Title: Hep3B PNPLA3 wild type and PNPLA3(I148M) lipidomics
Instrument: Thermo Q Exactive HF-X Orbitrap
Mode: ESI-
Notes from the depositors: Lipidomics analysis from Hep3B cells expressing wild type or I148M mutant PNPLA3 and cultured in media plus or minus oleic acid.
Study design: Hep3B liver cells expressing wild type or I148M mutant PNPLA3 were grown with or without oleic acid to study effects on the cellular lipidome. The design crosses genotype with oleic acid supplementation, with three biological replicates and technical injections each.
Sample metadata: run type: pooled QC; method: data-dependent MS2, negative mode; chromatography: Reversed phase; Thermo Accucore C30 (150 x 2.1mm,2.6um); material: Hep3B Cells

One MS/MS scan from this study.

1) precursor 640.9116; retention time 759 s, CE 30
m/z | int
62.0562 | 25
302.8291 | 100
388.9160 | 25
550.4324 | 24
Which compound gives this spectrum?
Likely inorganic or metal-containing ion.
